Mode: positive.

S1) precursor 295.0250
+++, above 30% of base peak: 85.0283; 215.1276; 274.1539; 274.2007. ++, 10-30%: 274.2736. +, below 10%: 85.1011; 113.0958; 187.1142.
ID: By mass alone: 85.1011 C6H13+, 85.0283 C4H5O2+.

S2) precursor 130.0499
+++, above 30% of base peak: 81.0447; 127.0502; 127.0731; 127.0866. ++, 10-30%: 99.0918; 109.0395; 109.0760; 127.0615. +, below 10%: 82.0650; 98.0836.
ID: Ion formula probably C5H8NO3+. Some main peaks are unassigned, so the spectrum may be mixed.

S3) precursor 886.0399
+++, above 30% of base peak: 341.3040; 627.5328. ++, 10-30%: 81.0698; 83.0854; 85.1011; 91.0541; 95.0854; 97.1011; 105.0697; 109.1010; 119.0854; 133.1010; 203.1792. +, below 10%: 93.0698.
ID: By mass alone: 133.1010 C10H13+, 119.0854 C9H11+, 109.1010 C8H13+, 105.0697 C8H9+, 97.1011 C7H13+, 95.0854 C7H11+, 93.0698 C7H9+, 91.0541 C7H7+, 85.1011 C6H13+, 83.0854 C6H11+, 81.0698 C6H9+.

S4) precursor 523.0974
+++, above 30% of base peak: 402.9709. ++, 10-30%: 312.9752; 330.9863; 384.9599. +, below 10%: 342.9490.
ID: Reads as inorganic or metal-containing ion. (p = 0.65).

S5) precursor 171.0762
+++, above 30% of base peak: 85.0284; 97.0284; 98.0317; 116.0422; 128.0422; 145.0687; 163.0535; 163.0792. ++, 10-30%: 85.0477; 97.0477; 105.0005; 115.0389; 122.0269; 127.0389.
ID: Ion formula probably C7H11N2O3+. Some main peaks are unassigned, so the spectrum may be mixed.

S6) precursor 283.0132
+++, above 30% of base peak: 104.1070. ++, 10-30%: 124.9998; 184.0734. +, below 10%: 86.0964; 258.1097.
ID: Not annotated.

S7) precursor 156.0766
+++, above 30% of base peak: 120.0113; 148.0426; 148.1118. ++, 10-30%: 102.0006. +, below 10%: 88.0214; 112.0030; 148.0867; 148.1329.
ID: Ion formula probably C6H10N3O2+. Some main peaks are unassigned, so the spectrum may be mixed.

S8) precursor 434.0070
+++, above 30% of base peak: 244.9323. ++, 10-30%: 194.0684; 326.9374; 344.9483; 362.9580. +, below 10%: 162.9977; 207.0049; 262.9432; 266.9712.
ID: [M+H]+ of C15H16ClN3O4S3; best candidate, uncertain: NS(=O)(=O)c1cc2c(cc1Cl)NC(CSCc1ccccc1)NS2(=O)=O. (p = 0.63).
Chance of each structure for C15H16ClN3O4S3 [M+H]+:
- NS(=O)(=O)c1cc2c(cc1Cl)NC(CSCc1ccccc1)NS2(=O)=O: 0.63
- other: 0.37
Fragment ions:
- 162.9977 C6H8ClOS+
- 207.0049 C9H7N2S2+
- 244.9323 C9H6ClS3+
- 262.9432 C9H8ClOS3+
- 326.9374 C13H8ClO2S3+
- 344.9483 C13H10ClO3S3+ loss of C2H7N3O
- 362.9580 C13H12ClO4S3+ loss of C2H5N3

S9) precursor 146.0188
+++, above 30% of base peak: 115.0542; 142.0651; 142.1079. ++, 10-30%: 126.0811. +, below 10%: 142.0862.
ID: Unassigned.

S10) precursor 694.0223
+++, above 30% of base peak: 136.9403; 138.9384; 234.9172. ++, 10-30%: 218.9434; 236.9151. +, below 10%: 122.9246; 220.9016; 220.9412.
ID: Reads as inorganic or metal-containing ion. (p = 0.65).

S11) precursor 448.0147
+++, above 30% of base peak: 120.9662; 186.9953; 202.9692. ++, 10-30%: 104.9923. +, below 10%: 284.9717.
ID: Reads as inorganic or metal-containing ion. (p = 0.65).

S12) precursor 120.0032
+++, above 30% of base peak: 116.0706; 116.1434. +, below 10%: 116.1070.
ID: Unknown.

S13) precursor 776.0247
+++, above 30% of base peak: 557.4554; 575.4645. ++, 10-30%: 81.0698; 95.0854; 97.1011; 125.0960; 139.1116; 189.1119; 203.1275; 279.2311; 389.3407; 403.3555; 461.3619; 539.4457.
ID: By mass alone: 97.1011 C7H13+, 95.0854 C7H11+, 81.0698 C6H9+.

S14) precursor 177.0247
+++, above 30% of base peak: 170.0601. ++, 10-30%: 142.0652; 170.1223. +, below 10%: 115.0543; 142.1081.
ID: By mass alone: 115.0543 C9H7+.

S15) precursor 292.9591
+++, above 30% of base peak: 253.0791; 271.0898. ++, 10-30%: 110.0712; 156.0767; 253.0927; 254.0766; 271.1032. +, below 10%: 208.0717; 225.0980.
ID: No confident match or formula.

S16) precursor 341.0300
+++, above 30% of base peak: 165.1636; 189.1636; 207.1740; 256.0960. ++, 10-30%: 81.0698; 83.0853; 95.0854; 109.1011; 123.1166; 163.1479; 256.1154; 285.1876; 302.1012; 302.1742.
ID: By mass alone: 123.1166 C9H15+, 109.1011 C8H13+, 95.0854 C7H11+, 83.0853 C6H11+, 81.0698 C6H9+.

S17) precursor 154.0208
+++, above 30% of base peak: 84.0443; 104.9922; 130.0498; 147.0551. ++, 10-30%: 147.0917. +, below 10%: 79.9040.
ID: Unknown.

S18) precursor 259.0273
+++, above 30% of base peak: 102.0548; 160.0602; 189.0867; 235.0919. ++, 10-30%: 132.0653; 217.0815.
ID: No confident match or formula.

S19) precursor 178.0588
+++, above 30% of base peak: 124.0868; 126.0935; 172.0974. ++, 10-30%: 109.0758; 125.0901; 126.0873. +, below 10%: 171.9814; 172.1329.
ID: By mass alone: 109.0758 C6H9N2+.

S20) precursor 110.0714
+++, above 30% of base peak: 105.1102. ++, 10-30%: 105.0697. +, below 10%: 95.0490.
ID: Ion formula probably C5H8N3+. Some main peaks are unassigned, so the spectrum may be mixed.

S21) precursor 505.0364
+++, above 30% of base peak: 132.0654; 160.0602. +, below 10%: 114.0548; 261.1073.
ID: By mass alone: 132.0654 C5H10NO3+, 114.0548 C5H8NO2+.

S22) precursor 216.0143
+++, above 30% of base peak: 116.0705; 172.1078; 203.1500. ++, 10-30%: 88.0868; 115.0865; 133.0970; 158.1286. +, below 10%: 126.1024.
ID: Unknown.

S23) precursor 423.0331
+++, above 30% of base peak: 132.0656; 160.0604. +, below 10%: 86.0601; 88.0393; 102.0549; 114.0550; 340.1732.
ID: Candidate ion formulas, none certain: C15H12N4O9P+ (88% of fragment height). By mass alone: 132.0656 C5H10NO3+, 114.0550 C5H8NO2+, 88.0393 C3H6NO2+, 86.0601 C4H8NO+.

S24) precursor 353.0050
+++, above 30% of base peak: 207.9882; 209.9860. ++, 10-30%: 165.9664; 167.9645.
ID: Reads as inorganic or metal-containing ion. (p = 0.65).

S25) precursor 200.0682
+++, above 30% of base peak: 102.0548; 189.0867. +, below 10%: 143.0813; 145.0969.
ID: By mass alone: 102.0548 C4H8NO2+.

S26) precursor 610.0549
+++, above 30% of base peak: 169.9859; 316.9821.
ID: Ion formula probably C16H23N5NaO15P2+. (p = 0.62).
Chance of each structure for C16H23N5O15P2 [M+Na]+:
- GDP-4-keto-6-deoxymannose, CC1OC(OP(=O)(O)OP(=O)(O)OCC2OC(n3cnc4c(=O)[nH]c(N)nc43)C(O)C2O)C(O)C(O)C1=O: 0.43
- other: 0.57

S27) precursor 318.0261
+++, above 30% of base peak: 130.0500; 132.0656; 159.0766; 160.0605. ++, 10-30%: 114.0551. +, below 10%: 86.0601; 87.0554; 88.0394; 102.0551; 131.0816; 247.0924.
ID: By mass alone: 132.0656 C5H10NO3+, 130.0500 C5H8NO3+, 114.0551 C5H8NO2+, 102.0551 C4H8NO2+, 88.0394 C3H6NO2+, 86.0601 C4H8NO+.

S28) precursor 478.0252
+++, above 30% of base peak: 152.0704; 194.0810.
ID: Candidate ion formulas, none certain: C19H12NO14+ (86% of fragment height).

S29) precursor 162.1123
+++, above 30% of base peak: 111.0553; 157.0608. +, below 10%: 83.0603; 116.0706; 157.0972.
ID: Ion formula probably C7H16NO3+. Some main peaks are unassigned, so the spectrum may be mixed.
